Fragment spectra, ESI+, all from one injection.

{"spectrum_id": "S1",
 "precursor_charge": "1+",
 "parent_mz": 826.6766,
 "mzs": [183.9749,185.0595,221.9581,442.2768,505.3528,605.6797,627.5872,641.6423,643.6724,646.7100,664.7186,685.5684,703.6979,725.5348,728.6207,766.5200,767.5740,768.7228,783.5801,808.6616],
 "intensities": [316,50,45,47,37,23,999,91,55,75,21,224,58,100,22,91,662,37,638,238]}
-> Tentative composition C48H92NO9+. Retention 60.4 min.

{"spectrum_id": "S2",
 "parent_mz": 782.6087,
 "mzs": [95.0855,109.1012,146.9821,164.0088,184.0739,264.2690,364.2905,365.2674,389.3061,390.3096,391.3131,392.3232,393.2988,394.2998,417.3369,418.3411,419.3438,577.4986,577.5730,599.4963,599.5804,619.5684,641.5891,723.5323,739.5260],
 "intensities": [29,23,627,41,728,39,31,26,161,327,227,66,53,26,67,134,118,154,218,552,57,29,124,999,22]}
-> Tentative composition C45H85NO7P+. A better scan would help confirm this. Retention 60.0 min.
Annotated peaks: 184.0739 = C5H15NO4P+; 389.3061 = C25H41O3+; 417.3369 = C27H45O3+; 577.4986 = C33H70O5P+; 577.5730 = C42H73+; 641.5891 = C43H77O3+ (loss of C2H8NO4P); 723.5323 = C42H76O7P+ (loss of C3H9N)

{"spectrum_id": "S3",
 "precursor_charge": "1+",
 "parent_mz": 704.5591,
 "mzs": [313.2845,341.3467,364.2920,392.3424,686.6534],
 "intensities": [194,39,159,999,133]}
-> Composition C39H79NO7P+; not identified further. Likely class: Glycerophospholipids. A better scan would help confirm this. Retention 60.5 min.

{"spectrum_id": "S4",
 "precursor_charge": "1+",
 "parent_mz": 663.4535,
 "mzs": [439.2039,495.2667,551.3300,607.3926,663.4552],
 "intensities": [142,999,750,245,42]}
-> [M+H]+ of C42H63O4P; probably Tris(2,4-di-tert-butylphenyl)phosphate, CC(C)(C)c1ccc(OP(=O)(Oc2ccc(C(C)(C)C)cc2C(C)(C)C)Oc2ccc(C(C)(C)C)cc2C(C)(C)C)c(C(C)(C)C)c1 or a near isomer. Likely class: Organic phosphoric acids and derivatives. Retention 60.7 min.
Candidates for C42H63O4P [M+H]+, with the chance of each: Tris(2,4-di-tert-butylphenyl)phosphate, CC(C)(C)c1ccc(OP(=O)(Oc2ccc(C(C)(C)C)cc2C(C)(C)C)Oc2ccc(C(C)(C)C)cc2C(C)(C)C)c(C(C)(C)C)c1 (40%); tris(3,5-ditert-butylphenyl) phosphate, CC(C)(C)c1cc(OP(=O)(Oc2cc(C(C)(C)C)cc(C(C)(C)C)c2)Oc2cc(C(C)(C)C)cc(C(C)(C)C)c2)cc(C(C)(C)C)c1 (4%); none of these (56%)
Annotated peaks: 439.2039 = C26H32O4P+; 495.2667 = C30H40O4P+ (loss of C12H24); 551.3300 = C34H48O4P+ (loss of C8H16); 607.3926 = C38H56O4P+ (loss of C4H8); 663.4552 = C42H64O4P+ (precursor)

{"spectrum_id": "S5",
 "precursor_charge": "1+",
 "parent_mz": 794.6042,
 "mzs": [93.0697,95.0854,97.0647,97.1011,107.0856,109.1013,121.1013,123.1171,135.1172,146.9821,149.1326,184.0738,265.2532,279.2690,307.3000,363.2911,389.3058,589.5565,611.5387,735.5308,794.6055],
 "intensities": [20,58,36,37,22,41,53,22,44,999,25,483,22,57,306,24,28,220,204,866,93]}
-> Tentatively the lipid PC O-36:2 (C44H86NO7P, [M+Na]+). Retention 61.0 min.
Annotated peaks: 95.0854 = C7H11+; 109.1013 = C8H13+; 121.1013 = C9H13+; 135.1172 = C10H15+; 146.9821 = C2H5NaO4P+; 279.2690 = C19H35O+; 307.3000 = C21H39O+; 735.5308 = C41H77NaO7P+ (loss of C3H9N); 794.6055 = C44H86NNaO7P+ (precursor)

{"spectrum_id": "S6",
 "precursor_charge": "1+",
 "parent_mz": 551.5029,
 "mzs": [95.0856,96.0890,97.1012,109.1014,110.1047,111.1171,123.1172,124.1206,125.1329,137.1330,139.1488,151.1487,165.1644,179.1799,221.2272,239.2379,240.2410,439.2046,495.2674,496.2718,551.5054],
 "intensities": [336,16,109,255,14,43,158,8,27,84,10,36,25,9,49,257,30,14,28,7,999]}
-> Composition C35H67O4+; not identified further. Likely class: Glycerolipids. Retention 61.0 min.
Annotated peaks: 95.0856 = C7H11+; 97.1012 = C7H13+; 109.1014 = C8H13+; 111.1171 = C8H15+; 123.1172 = C9H15+; 125.1329 = C9H17+; 137.1330 = C10H17+; 151.1487 = C11H19+; 165.1644 = C12H21+; 221.2272 = C16H29+; 239.2379 = C16H31O+; 551.5054 = C35H67O4+ (precursor)

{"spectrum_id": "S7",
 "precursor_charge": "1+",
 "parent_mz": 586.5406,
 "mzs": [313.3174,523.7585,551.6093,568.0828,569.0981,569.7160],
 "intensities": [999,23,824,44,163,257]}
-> Tentative composition C35H72NO5+. A better scan would help confirm this. Some main peaks are unassigned, so the spectrum may be mixed. Retention 60.9 min.

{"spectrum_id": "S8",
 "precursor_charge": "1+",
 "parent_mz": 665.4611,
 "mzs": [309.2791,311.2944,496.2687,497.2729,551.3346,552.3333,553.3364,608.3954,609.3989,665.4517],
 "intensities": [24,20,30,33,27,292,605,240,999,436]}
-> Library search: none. Ranked ion formulas (unconfirmed): C38H65O9+ 0.13. Losses from the precursor: C4H8 to 609.3989. Retention 60.1 min.

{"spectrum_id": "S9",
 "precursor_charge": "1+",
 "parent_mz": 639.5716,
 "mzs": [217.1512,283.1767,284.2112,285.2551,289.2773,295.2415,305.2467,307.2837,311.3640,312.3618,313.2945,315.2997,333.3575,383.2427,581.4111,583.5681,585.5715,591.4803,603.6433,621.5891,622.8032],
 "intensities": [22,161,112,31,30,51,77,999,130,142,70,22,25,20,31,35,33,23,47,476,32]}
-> Tentative composition C43H75O3+. A better scan would help confirm this. Some main peaks are unassigned, so the spectrum may be mixed. Retention 60.3 min.

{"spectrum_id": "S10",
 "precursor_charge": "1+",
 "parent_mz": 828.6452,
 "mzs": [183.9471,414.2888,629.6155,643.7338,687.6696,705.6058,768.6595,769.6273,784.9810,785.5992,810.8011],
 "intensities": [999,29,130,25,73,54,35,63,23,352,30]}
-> Tentative composition C47H91NO8P+. A better scan would help confirm this. Some main peaks are unassigned, so the spectrum may be mixed. Retention 60.8 min.

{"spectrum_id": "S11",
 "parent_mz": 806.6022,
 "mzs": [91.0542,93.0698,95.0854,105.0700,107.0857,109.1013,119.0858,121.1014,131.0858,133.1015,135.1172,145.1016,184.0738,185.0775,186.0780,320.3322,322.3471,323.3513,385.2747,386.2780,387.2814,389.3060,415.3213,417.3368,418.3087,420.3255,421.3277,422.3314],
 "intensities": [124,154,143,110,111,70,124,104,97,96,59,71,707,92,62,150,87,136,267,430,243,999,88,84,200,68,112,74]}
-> Tentative composition C47H85NO7P+. Retention 60.5 min.
Annotated peaks: 91.0542 = C7H7+; 93.0698 = C7H9+; 95.0854 = C7H11+; 105.0700 = C8H9+; 107.0857 = C8H11+; 109.1013 = C8H13+; 119.0858 = C9H11+; 121.1014 = C9H13+; 131.0858 = C10H11+; 133.1015 = C10H13+; 135.1172 = C10H15+; 145.1016 = C11H13+; 184.0738 = C5H15NO4P+; 320.3322 = C22H42N+; 322.3471 = C22H44N+; 385.2747 = C25H37O3+; 389.3060 = C25H41O3+; 415.3213 = C27H43O3+; 417.3368 = C27H45O3+; 418.3087 = C22H45NO4P+

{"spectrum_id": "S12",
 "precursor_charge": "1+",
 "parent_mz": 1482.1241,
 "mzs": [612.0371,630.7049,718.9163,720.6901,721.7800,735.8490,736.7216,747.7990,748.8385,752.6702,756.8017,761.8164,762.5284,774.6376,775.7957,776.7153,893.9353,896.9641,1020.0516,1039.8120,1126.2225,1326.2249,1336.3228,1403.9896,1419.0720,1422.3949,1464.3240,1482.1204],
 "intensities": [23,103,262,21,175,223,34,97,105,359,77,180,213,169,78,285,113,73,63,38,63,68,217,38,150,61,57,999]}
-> Tentative composition C82H160N2NaO14P2+. This ion alone may not settle the call. Some main peaks are unassigned, so the spectrum may be mixed. Retention 60.9 min.

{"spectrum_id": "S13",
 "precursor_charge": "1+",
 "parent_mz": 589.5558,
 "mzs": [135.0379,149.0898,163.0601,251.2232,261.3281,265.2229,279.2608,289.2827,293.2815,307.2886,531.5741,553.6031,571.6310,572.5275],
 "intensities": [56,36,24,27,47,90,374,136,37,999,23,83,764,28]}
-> Composition C39H73O3+; not identified further. A better scan would help confirm this. Some main peaks are unassigned, so the spectrum may be mixed. Retention 60.6 min.

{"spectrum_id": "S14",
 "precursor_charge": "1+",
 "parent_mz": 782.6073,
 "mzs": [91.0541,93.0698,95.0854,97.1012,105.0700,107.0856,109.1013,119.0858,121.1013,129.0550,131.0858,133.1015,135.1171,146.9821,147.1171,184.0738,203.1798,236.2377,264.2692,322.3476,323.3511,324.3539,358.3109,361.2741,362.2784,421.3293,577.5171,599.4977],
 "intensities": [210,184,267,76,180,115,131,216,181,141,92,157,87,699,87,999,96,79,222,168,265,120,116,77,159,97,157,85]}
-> Tentatively the lipid PE O-40:4 (C45H84NO7P, [M+H]+). A better scan would help confirm this. Retention 61.0 min.
Annotated peaks: 91.0541 = C7H7+; 93.0698 = C7H9+; 95.0854 = C7H11+; 97.1012 = C7H13+; 105.0700 = C8H9+; 107.0856 = C8H11+; 109.1013 = C8H13+; 119.0858 = C9H11+; 121.1013 = C9H13+; 129.0550 = C6H9O3+; 131.0858 = C10H11+; 133.1015 = C10H13+; 135.1171 = C10H15+; 147.1171 = C11H15+; 184.0738 = C5H15NO4P+; 203.1798 = C15H23+; 236.2377 = C16H30N+; 264.2692 = C18H34N+; 322.3476 = C22H44N+; 358.3109 = C24H40NO+; 361.2741 = C23H37O3+

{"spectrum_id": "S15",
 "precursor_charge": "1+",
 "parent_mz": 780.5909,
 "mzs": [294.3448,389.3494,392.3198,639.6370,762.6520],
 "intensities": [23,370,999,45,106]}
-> Tentatively the lipid PE O-40:5 (C45H82NO7P, [M+H]+). Retention 60.4 min.

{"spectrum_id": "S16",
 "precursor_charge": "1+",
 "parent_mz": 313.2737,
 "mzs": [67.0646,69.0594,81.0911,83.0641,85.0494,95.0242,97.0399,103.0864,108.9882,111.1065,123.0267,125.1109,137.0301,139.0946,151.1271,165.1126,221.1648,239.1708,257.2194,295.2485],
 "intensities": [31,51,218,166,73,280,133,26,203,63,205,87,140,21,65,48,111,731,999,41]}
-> Tentative composition C19H37O3+. A better scan would help confirm this. Some main peaks are unassigned, so the spectrum may be mixed. Retention 61.0 min.

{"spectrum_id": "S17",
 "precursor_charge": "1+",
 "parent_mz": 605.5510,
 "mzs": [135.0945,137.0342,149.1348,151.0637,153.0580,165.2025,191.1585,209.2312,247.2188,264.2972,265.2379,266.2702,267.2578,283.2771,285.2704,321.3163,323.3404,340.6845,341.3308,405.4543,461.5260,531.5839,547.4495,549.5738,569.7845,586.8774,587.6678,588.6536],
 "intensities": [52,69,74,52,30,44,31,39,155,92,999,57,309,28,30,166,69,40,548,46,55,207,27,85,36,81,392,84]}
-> Tentative composition C39H73O4+. Retention 60.0 min.

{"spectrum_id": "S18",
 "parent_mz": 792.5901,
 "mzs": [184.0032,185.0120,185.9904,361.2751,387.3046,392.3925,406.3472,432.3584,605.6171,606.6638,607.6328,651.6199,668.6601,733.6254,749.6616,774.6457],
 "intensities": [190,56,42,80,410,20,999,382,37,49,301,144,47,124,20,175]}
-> Tentative composition C46H83NO7P+. Retention 60.0 min.
Annotated peaks: 361.2751 = C23H37O3+; 406.3472 = C29H44N+

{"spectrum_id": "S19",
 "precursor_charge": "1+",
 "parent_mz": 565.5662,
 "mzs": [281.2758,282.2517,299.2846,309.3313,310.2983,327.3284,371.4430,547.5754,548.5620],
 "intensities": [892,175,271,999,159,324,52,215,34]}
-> Composition C36H73N2O2+; not identified further. A better scan would help confirm this. Some main peaks are unassigned, so the spectrum may be mixed. Retention 60.4 min.

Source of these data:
Source: Homo sapiens
Mass spectrometer: LTQ Orbitrap Velos
Study design: Human Calu-3 2B4 lung cells were mock-treated or infected with MERS-CoV variants (icMERS, RFP-reporter, and deletion mutants delta16, delta35, delta4b) and sampled over a time course. Lipid extracts were analysed to study the host lipidome response to infection.
Material: Calu-3 2B4 cells
Treatment: icMERS-CoV infection
Time: 0 hours
Method: lipidomics, positive mode
Study: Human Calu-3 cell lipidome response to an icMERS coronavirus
